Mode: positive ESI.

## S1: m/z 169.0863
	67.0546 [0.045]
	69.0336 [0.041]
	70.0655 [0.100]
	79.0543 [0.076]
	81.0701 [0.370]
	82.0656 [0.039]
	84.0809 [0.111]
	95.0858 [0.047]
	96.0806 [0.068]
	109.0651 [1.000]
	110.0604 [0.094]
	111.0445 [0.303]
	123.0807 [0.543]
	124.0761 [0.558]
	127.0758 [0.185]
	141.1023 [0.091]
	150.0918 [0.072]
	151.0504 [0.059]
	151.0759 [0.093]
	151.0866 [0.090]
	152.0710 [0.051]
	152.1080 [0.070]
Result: Precursor loses C2H2O to 127.0758, CH2O2 to 123.0807, C2H4O2 to 109.0651. Low-mass fragments fit 151.0759 C9H11O2+, 127.0758 C7H11O2+, 124.0761 C7H10NO+, 123.0807 C8H11O+, 111.0445 C6H7O2+, 110.0604 C6H8NO+, 109.0651 C7H9O+, 96.0806 C6H10N+, 81.0701 C6H9+, 79.0543 C6H7+. Eluted at 93 s.

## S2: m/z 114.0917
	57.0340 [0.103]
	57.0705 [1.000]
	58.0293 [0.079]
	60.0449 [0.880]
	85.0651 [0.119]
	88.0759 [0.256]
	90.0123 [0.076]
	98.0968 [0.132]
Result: C6H12NO+; most likely C6H11NO as [M+H]+. No structure assigned. Confidence 0.76. Eluted at 93 s.
Peak assignments: 88.0759 = C4H10NO+; 85.0651 = C5H9O+; 60.0449 = C2H6NO+; 58.0293 = C2H4NO+; 57.0705 = C4H9+; 57.0340 = C3H5O+

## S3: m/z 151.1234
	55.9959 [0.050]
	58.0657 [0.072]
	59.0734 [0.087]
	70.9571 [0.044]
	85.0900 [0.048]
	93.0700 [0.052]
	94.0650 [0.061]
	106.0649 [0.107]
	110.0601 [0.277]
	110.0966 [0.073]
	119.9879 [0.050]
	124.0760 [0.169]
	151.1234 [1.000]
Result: Ion formula probably C9H15N2+. A better scan would help confirm this. Eluted at 95 s.

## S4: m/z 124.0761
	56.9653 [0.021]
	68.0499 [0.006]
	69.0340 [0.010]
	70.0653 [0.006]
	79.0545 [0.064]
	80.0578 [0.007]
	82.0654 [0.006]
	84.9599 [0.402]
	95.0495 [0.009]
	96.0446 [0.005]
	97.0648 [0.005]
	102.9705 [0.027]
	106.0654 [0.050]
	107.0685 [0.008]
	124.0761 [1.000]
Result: C7H10NO+; most likely C7H9NO as [M+H]+. No structure assigned. Eluted at 96 s.

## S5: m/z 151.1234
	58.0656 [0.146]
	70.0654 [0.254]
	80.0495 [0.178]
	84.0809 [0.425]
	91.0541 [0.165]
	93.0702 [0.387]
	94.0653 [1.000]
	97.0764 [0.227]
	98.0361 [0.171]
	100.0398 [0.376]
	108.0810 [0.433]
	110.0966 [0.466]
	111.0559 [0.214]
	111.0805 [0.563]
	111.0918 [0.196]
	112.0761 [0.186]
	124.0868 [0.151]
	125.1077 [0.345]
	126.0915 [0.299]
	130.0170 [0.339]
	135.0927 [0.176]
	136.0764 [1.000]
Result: Ion formula probably C9H15N2+. Confidence 0.55. Eluted at 95 s.
Peak assignments: 135.0927 = C8H11N2+; 125.1077 = C7H13N2+; 111.0918 = C6H11N2+; 110.0966 = C7H12N+; 108.0810 = C7H10N+; 97.0764 = C5H9N2+; 94.0653 = C6H8N+; 93.0702 = C7H9+; 91.0541 = C7H7+; 84.0809 = C5H10N+; 80.0495 = C5H6N+; 70.0654 = C4H8N+; 58.0656 = C3H8N+

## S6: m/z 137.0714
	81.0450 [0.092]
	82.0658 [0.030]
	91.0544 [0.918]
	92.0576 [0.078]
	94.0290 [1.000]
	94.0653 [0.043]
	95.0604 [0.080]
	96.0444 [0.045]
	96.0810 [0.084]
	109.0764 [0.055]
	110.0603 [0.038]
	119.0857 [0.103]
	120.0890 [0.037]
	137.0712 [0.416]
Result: Ion formula probably C7H9N2O+. Eluted at 95 s.

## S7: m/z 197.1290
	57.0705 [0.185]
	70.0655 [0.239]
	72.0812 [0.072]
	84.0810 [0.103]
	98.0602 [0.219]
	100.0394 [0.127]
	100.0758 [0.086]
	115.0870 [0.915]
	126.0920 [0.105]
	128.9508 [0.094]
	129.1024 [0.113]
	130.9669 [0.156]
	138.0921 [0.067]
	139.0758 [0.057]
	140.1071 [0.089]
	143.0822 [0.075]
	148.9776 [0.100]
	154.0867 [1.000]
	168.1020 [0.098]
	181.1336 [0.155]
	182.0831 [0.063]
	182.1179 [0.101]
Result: Ion formula probably C10H17N2O2+. Confidence 0.76. Eluted at 94 s.
Peak assignments: 168.1020 = C9H14NO2+; 154.0867 = C8H12NO2+; 143.0822 = C6H11N2O2+; 140.1071 = C8H14NO+; 139.0758 = C8H11O2+; 138.0921 = C8H12NO+; 129.1024 = C6H13N2O+; 126.0920 = C7H12NO+; 115.0870 = C5H11N2O+; 100.0758 = C5H10NO+; 100.0394 = C4H6NO2+; 98.0602 = C5H8NO+; 84.0810 = C5H10N+; 72.0812 = C4H10N+; 70.0655 = C4H8N+; 57.0705 = C4H9+

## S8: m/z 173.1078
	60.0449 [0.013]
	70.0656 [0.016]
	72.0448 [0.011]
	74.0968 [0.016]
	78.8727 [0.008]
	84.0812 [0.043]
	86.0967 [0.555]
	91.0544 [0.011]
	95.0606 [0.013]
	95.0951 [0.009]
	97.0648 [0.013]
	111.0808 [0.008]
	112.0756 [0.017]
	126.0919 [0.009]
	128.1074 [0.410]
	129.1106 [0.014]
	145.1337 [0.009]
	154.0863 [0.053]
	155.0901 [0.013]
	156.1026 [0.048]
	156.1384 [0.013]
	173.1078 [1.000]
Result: Ion formula probably C11H13N2+. Eluted at 93 s.

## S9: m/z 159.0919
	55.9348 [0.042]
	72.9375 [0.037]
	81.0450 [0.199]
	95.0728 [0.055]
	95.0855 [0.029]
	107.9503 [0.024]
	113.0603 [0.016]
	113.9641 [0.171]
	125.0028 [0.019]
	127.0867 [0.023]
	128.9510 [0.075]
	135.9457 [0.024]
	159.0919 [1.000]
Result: C10H11N2+; most likely C10H10N2 as [M+H]+. No structure assigned. Eluted at 97 s.

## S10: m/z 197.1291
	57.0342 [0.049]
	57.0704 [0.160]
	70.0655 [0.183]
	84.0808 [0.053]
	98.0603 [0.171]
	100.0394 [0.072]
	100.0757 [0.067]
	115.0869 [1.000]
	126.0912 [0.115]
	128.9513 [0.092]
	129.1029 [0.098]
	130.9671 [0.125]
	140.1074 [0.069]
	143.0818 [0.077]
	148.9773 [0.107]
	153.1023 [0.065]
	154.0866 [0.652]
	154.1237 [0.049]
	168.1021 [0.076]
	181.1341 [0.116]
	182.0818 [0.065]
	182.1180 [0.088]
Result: Ion formula probably C10H17N2O2+. Confidence 0.76. Eluted at 95 s.
Peak assignments: 168.1021 = C9H14NO2+; 154.1237 = C9H16NO+; 154.0866 = C8H12NO2+; 153.1023 = C8H13N2O+; 143.0818 = C6H11N2O2+; 140.1074 = C8H14NO+; 129.1029 = C6H13N2O+; 126.0912 = C7H12NO+; 115.0869 = C5H11N2O+; 100.0757 = C5H10NO+; 100.0394 = C4H6NO2+; 98.0603 = C5H8NO+; 84.0808 = C5H10N+; 70.0655 = C4H8N+; 57.0704 = C4H9+; 57.0342 = C3H5O+

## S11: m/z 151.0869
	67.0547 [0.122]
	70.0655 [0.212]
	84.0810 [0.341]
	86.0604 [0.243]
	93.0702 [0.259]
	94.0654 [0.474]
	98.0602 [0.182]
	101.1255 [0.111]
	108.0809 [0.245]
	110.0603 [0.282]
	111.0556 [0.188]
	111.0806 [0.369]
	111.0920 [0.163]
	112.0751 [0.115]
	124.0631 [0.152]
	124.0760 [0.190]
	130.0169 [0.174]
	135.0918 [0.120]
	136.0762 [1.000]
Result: Composition C8H11N2O+; not identified further. Confidence 0.99. Eluted at 93 s.
Candidates for C8H12N2O2 [M+H-H2O]+, with the chance of each: Hexamethylene diisocyanate, O=C=NCCCCCCN=C=O: 15%; something else: 85%
Peak assignments: 124.0760 = C7H10NO+; 124.0631 = C6H8N2O+•; 112.0751 = C6H10NO+; 111.0806 = C7H11O+; 111.0556 = C5H7N2O+; 110.0603 = C6H8NO+; 108.0809 = C7H10N+; 98.0602 = C5H8NO+; 94.0654 = C6H8N+; 93.0702 = C7H9+; 86.0604 = C4H8NO+; 84.0810 = C5H10N+; 70.0655 = C4H8N+; 67.0547 = C5H7+

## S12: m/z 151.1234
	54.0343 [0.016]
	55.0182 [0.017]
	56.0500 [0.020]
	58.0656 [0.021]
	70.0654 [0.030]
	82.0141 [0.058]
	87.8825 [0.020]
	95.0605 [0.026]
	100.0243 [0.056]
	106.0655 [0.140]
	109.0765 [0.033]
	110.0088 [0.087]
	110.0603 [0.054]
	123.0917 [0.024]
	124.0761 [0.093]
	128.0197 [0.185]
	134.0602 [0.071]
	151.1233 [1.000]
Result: Ion formula probably C9H15N2+. A better scan would help confirm this. Eluted at 95 s.

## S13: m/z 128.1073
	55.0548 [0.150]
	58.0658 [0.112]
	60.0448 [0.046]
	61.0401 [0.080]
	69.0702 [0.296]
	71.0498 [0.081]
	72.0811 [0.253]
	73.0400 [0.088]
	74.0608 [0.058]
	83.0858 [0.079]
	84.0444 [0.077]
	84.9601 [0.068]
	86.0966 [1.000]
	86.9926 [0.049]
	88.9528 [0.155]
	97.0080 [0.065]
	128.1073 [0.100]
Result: C7H14NO+; most likely C7H13NO as [M+H]+. No structure assigned. Confidence 0.73. Eluted at 94 s.
Peak assignments: 128.1073 = precursor; 86.0966 = C5H12N+; 84.0444 = C4H6NO+; 83.0858 = C6H11+; 74.0608 = C3H8NO+; 72.0811 = C4H10N+; 71.0498 = C4H7O+; 69.0702 = C5H9+; 60.0448 = C2H6NO+; 58.0658 = C3H8N+; 55.0548 = C4H7+

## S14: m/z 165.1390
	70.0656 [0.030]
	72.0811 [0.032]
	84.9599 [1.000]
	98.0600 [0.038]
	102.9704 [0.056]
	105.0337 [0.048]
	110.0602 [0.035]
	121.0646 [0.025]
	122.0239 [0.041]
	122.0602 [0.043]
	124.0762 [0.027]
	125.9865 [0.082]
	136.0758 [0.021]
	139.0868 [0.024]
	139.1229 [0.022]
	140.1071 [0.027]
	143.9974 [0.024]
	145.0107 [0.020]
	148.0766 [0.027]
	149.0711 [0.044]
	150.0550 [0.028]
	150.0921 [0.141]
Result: Ion formula probably C10H17N2+. A better scan would help confirm this. Some main peaks are unassigned, so the spectrum may be mixed. Eluted at 94 s.

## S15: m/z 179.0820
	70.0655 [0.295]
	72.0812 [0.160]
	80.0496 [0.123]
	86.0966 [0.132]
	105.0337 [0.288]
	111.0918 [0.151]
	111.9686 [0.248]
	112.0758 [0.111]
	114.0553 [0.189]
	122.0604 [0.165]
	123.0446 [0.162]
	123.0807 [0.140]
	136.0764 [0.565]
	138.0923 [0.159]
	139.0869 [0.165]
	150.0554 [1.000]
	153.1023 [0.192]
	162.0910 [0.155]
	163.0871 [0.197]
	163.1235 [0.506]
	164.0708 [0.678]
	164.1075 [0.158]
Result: Composition C9H11N2O2+; not identified further. A better scan would help confirm this. Confidence 0.96. Eluted at 97 s.
Peak assignments: 150.0554 = C8H8NO2+; 136.0764 = C8H10NO+; 123.0807 = C8H11O+; 123.0446 = C7H7O2+; 122.0604 = C7H8NO+; 114.0553 = C5H8NO2+; 112.0758 = C6H10NO+; 105.0337 = C7H5O+; 80.0496 = C5H6N+; 70.0655 = C4H8N+

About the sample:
Organism: Homo sapiens
MS platform: Q Exactive
Preparation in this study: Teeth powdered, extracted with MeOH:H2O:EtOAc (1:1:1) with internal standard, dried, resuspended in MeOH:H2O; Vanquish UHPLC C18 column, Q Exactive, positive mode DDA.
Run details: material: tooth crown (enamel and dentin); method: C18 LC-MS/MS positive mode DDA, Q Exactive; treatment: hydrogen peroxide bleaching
Project: phase 3 300 human teeth samples
Accession: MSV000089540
